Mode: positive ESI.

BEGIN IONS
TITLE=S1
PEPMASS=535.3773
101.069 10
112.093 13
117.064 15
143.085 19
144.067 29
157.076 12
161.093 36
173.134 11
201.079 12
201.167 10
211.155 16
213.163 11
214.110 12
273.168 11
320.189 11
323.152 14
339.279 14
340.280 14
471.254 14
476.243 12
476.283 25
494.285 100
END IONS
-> Small ions: 173.134 C13H17+, 161.093 C6H13N2O3+, 144.067 C6H10NO3+. Elutes at 276 s.

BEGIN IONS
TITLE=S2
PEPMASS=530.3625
82.941 7
93.043 6
100.076 5 C5H10NO+
110.070 55
116.078 5
151.118 5
156.077 100 C6H10N3O2+
157.083 8
168.056 7 C10H6N3+
173.102 5
239.129 4 C13H19O4+
248.925 4
269.926 5
283.982 4
320.901 5
333.205 4
367.093 6
371.186 6 C22H27O5+
462.061 4
512.351 18 C30H46N3O4+
513.354 19
530.360 55 C30H48N3O5+ (precursor)
END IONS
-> Best ion formula, uncertain: C30H48N3O5+. A better scan would help confirm this. Elutes at 208 s.

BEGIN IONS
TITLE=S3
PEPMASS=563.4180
112.087 2 C5H10N3+
113.088 1
130.088 4
142.096 1
149.134 2
155.083 1
172.110 13 C7H14N3O2+
175.153 2
178.129 1
189.135 1 C7H17N4O2+
339.273 2
384.135 1
430.052 1
468.348 1 C30H46NO3+
469.345 2 C29H45N2O3+
494.352 2 C31H46N2O3+•
510.373 5 C31H48N3O3+
511.374 3
528.385 2
545.408 2 C31H53N4O4+
546.413 1
563.419 100 C31H55N4O5+ (precursor)
END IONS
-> Likely formula C31H54N4O5 ([M+H]+, ion C31H55N4O5+). Class: Steroids and steroid derivatives. Elutes at 241 s.
Structure candidates for C31H54N4O5 [M+H]+, most likely first: CC(CCC(=O)NC(CCCCNC(=N)N)C(=O)O)C1CCC2C3C(O)CC4CC(O)CCC4(C)C3CCC12C (in silico) 0.06; CC(CCC(=O)NC(CCCCNC(=N)N)C(=O)O)C1CCC2C3CCC4CC(O)CCC4(C)C3CC(O)C12C (in silico) 0.05; COC(=O)C(CCCNC(=N)N)NC(=O)CCC(C)C1CCC2C3C(O)CC4CC(O)CCC4(C)C3CCC12C (in silico) 0.03; none of these 0.86

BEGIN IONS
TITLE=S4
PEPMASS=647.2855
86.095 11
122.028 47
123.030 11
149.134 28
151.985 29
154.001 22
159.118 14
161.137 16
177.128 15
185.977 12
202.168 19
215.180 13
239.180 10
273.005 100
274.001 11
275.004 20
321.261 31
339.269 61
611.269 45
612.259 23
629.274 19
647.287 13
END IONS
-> Small ions: 159.118 C12H15+. Elutes at 245 s.

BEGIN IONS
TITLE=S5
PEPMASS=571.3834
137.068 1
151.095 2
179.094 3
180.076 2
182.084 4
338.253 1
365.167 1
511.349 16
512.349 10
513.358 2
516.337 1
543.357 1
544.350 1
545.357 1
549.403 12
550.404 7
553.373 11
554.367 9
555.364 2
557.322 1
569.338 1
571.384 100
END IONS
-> Best ion formula, uncertain: C30H52N4NaO5+. Another ion of the same compound would help confirm this. Elutes at 225 s.

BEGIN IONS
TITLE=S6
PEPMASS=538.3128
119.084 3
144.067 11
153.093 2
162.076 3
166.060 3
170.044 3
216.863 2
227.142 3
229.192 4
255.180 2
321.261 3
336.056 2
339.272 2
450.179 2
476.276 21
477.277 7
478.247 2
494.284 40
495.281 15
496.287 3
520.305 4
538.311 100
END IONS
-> Losses from the precursor: H2O to 520.305. Small ions: 144.067 C6H10NO3+. Elutes at 273 s.

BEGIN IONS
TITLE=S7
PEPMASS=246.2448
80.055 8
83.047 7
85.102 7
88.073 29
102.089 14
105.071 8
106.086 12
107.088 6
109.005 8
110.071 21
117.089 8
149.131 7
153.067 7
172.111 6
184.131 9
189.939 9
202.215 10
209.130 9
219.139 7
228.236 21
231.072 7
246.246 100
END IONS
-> Losses from the precursor: H2O to 228.236. Small ions: 85.102 C6H13+. Elutes at 239 s.

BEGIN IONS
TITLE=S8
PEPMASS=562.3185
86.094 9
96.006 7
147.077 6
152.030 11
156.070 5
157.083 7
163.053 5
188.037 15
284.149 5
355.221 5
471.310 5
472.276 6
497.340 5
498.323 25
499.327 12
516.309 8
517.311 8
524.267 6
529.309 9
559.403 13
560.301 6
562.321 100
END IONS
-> Best ion formula, uncertain: C29H49NNaO6S+. Elutes at 257 s.

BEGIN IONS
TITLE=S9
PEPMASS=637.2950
84.078 16
102.065 5
141.997 5 C5H4NO2S+
185.139 4
216.103 6 C13H14NO2+
241.036 8
242.148 4
263.016 27
265.093 4 C11H21O3S2+
289.161 5
353.197 5
404.941 4
484.298 6
484.325 5
504.409 4
524.304 5
533.134 6
550.256 6 C28H42N2O5S2+•
583.315 4
593.266 4
618.273 4
637.295 100 C30H50N2NaO7S2+ (precursor)
END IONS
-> Likely formula C30H50N2O7S2 ([M+Na]+, ion C30H50N2NaO7S2+). Class: Steroids and steroid derivatives. Another ion of the same compound would help confirm this. Elutes at 239 s.

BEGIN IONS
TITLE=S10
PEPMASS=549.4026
112.087 2 C5H10N3+
130.099 2 C5H12N3O+
158.091 4
173.933 2
175.121 15
176.116 2
187.147 2
191.144 2 C13H19O+
201.170 1
202.043 1
216.103 2 C13H14NO2+
248.090 1
345.180 1
422.127 1
438.684 2
467.167 2
490.361 2
496.352 2
514.370 2
531.396 2
533.388 2
549.401 100 C30H53N4O5+ (precursor)
END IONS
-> Likely formula C30H52N4O5 ([M+H]+, ion C30H53N4O5+). Class: Steroids and steroid derivatives. Elutes at 217 s.
Structure candidates for C30H52N4O5 [M+H]+, most likely first: Arg-UDCA, CC(CCC(=O)NC(CCCNC(=N)N)C(=O)O)C1CCC2C3C(O)CC4CC(O)CCC4(C)C3CCC12C 0.07; Arg-DCA, CC(CCC(=O)NC(CCCNC(=N)N)C(=O)O)C1CCC2C3CCC4CC(O)CCC4(C)C3CC(O)C12C 0.03; none of these 0.90

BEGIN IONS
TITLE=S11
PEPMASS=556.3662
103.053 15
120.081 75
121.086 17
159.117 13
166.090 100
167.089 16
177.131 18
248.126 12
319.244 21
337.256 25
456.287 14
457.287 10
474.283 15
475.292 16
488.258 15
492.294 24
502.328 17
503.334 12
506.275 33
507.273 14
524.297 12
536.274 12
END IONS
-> Small ions: 159.117 C12H15+, 120.081 C8H10N+. Commonly read as 120.081 (phenylalanine immonium), though other structures fit. Elutes at 262 s.

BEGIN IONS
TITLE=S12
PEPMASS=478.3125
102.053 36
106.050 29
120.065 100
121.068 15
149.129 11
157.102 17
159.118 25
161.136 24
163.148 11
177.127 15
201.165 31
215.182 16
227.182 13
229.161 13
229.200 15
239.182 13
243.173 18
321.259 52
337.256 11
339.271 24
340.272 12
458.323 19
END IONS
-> Small ions: 159.118 C12H15+, 157.102 C12H13+, 149.129 C6H17N2O2+, 120.065 C4H10NO3+, 106.050 C3H8NO3+. Elutes at 274 s.

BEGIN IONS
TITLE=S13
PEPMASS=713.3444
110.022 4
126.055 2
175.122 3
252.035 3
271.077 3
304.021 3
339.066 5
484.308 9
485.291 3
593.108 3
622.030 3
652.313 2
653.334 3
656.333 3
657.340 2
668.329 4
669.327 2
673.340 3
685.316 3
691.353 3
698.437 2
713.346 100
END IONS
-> Losses from the precursor: C2H4 to 685.316. Small ions: 126.055 C6H8NO2+. Elutes at 240 s.

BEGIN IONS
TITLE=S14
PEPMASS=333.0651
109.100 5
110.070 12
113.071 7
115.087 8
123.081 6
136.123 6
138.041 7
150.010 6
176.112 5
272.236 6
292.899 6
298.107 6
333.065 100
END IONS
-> Best ion formula, uncertain: C12H14N4NaO4S+. Another ion of the same compound would help confirm this. Elutes at 219 s.

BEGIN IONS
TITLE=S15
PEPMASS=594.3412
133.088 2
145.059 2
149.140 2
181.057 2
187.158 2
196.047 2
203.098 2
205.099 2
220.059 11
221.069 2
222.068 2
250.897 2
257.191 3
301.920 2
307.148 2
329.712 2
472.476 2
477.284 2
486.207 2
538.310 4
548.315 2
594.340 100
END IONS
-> Composition C33H49NNaO7+; not identified further. A better scan would help confirm this. Elutes at 279 s.

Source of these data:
Mass spectrometer: maXis
Study design: Synthetic mixtures of conjugated bile acids were made by coupling bile acids with amino acids and analysed by LC-MS/MS to build reference spectra. These standards support reverse metabolomics searches of public data. There are no biological groups to compare.
Run type: standard
Method: maXis Q-ToF LC-MS/MS
Material: synthetic conjugated bile acid mixture (bile acids CA, CDCA, DCA, HDCA, UDCA, muricholic acids with amino acids)
Data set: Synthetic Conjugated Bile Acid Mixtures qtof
Keywords: bile acids, synthesis, standards
Repository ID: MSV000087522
